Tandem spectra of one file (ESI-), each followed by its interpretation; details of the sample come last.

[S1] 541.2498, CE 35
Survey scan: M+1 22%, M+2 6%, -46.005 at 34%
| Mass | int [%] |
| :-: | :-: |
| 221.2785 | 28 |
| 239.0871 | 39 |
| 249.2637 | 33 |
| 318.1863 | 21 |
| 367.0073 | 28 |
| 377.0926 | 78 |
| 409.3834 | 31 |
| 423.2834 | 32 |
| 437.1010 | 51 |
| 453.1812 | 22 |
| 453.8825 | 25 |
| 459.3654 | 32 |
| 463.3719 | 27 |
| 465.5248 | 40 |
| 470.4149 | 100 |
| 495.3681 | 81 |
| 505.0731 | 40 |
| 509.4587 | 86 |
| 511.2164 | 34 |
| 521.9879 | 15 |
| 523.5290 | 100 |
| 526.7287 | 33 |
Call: Best ion formula, uncertain: C23H41O14-. Much of the strong signal is not assigned to this ion. Observed at 54.3 min.

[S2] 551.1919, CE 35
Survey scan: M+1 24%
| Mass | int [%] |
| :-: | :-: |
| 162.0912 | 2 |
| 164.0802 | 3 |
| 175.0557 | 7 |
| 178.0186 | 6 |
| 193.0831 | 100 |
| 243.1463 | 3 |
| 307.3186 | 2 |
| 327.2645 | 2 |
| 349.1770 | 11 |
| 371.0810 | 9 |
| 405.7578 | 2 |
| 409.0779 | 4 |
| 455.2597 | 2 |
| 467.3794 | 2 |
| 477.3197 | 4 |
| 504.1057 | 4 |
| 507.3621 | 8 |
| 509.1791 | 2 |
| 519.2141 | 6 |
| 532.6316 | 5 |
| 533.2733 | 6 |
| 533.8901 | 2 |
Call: Tentative formulas, best first: C22H35N2O12S-, score 0.35. Observed at 62.2 min.

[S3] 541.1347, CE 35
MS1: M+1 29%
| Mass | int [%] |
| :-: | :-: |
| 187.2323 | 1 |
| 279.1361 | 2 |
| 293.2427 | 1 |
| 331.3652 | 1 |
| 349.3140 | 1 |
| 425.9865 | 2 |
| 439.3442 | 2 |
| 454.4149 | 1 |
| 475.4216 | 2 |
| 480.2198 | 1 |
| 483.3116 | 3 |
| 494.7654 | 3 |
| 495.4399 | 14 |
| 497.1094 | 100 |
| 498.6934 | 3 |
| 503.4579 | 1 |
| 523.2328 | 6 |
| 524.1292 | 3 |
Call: Tentative formulas, best first: C27H25O12-, score 0.76. If right, neutral C27H26O12, [M-H]-. Observed at 62.7 min.

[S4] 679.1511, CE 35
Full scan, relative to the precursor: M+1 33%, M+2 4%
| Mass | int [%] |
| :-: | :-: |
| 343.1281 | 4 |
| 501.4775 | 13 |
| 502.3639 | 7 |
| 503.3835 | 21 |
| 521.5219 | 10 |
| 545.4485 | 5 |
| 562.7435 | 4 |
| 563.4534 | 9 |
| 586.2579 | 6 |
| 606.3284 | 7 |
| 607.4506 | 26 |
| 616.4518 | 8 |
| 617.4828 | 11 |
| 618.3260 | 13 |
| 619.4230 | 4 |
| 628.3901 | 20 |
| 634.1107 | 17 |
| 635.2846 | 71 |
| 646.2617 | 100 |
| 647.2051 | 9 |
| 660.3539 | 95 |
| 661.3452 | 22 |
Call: Best ion formula, uncertain: C30H31O18-. Much of the strong signal is not assigned to this ion. Observed at 54.4 min.

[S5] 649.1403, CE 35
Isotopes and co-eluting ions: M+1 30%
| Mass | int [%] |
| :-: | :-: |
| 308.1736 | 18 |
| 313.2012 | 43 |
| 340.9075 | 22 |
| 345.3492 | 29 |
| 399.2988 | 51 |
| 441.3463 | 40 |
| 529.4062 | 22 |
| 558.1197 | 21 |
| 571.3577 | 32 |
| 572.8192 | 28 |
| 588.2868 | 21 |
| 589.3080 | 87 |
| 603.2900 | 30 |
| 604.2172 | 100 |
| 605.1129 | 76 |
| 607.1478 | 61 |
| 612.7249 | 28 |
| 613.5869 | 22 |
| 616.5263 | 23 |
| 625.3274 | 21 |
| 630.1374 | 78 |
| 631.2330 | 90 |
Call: Best ion formula, uncertain: C29H29O17-. Much of the strong signal is not assigned to this ion. Observed at 54.1 min.

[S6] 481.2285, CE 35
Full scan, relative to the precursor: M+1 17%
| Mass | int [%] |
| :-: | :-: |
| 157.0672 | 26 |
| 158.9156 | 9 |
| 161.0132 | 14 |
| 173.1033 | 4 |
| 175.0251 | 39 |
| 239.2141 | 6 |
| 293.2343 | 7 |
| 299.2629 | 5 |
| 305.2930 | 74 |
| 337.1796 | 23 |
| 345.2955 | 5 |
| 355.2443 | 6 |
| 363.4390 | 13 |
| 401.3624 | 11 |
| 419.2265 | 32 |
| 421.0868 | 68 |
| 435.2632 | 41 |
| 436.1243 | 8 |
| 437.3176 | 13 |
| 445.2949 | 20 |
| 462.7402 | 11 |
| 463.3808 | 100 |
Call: Best ion formula, uncertain: C21H37O12-. Much of the strong signal is not assigned to this ion. Observed at 51.3 min.

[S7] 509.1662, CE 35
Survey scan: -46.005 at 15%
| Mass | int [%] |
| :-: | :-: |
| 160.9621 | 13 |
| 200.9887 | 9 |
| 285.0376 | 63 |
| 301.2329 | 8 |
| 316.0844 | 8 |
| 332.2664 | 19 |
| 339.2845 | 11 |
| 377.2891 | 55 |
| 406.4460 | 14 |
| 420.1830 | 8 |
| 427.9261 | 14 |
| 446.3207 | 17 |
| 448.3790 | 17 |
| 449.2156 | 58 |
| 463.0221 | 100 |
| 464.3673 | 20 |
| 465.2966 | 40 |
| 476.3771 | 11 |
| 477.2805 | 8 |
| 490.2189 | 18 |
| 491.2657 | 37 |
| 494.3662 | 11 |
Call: Best ion formula, uncertain: C24H29O12-. Much of the strong signal is not assigned to this ion. Observed at 53.3 min.

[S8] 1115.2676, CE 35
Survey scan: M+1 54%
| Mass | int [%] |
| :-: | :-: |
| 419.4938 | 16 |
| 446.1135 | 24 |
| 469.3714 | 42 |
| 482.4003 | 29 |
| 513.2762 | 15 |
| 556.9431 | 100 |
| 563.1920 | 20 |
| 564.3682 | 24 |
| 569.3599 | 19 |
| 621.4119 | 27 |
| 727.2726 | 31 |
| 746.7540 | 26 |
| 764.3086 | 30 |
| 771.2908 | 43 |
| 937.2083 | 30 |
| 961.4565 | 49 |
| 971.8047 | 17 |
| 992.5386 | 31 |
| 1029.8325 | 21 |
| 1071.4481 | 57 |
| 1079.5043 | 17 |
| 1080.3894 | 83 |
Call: Best ion formula, uncertain: C54H51O26-. This scan alone may not settle the call. Much of the strong signal is not assigned to this ion. Observed at 55.1 min.

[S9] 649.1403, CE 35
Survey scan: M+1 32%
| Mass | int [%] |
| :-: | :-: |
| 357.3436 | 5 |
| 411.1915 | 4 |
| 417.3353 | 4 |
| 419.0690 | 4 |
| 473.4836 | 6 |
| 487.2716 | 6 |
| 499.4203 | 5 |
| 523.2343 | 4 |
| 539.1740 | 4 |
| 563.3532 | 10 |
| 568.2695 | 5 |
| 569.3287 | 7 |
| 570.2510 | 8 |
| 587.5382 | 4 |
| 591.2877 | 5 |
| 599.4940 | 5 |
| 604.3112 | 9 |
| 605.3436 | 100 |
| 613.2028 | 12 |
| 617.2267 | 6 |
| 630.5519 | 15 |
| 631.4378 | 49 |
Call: Best ion formula, uncertain: C29H29O17-. Much of the strong signal is not assigned to this ion. Observed at 55.6 min.

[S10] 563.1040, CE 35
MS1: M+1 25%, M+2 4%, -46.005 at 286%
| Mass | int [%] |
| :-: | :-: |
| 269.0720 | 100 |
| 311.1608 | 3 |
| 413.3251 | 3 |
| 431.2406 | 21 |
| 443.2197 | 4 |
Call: Best ion formula, uncertain: C25H23O15-. This scan alone may not settle the call. Much of the strong signal is not assigned to this ion. Observed at 50.0 min.

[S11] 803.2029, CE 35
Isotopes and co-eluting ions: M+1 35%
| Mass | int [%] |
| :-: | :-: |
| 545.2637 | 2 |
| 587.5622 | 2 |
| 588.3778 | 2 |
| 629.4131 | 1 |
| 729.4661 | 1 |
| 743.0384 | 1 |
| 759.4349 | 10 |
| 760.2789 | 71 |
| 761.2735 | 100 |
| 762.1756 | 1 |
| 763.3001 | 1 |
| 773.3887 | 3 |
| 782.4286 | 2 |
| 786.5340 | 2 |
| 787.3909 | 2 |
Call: Best ion formula, uncertain: C37H39O20-. This scan alone may not settle the call. Much of the strong signal is not assigned to this ion. Observed at 53.7 min.

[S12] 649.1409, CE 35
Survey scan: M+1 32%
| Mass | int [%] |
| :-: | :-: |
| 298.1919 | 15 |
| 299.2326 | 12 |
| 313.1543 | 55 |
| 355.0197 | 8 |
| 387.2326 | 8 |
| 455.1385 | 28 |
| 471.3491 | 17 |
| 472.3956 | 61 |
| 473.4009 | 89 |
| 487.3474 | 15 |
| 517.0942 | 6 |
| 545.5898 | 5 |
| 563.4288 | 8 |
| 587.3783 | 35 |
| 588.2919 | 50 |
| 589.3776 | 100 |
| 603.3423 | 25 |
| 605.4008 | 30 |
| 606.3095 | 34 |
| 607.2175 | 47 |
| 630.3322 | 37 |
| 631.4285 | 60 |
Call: Best ion formula, uncertain: C29H29O17-. Much of the strong signal is not assigned to this ion. Observed at 51.9 min.

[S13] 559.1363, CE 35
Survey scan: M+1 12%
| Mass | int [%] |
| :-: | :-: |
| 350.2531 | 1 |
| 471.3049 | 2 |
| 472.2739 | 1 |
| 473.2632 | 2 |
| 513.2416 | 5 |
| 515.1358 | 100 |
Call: Tentative formulas, best first: C29H23N2O10-, score 0.09. Observed at 56.6 min.

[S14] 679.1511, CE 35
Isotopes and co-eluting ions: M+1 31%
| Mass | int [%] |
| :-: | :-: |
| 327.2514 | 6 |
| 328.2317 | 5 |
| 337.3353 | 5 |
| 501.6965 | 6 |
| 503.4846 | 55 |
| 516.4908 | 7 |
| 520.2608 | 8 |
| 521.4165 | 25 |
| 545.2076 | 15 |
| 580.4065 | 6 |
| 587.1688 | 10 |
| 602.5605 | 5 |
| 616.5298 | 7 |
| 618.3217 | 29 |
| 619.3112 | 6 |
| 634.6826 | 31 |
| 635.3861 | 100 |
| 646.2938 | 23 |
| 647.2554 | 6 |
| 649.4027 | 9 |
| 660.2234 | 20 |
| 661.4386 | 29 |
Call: Best ion formula, uncertain: C30H31O18-. Much of the strong signal is not assigned to this ion. Observed at 54.8 min.

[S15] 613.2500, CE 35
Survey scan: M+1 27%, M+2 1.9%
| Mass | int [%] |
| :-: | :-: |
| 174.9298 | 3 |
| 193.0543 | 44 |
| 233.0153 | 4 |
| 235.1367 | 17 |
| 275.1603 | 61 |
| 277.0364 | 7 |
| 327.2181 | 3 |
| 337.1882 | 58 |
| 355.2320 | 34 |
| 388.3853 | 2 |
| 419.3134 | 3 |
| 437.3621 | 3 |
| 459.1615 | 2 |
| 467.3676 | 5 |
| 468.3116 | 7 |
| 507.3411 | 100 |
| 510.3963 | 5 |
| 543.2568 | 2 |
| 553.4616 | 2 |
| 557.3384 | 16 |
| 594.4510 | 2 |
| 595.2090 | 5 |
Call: Best ion formula, uncertain: C29H41O14-. Much of the strong signal is not assigned to this ion. Observed at 50.8 min.

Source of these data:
Listed for the study as a whole: Petroselinum crispum, blank sample
Mass spectrometer: LTQ-FT (Thermo Fisher Scientific)
Sample metadata: cultivar: Paramount; tissue: shoot; organism: Petroselinum crispum; treatment: cultivation shelf grown, 34S labeled
Dataset: LC-MS analysis of parsley
Accession: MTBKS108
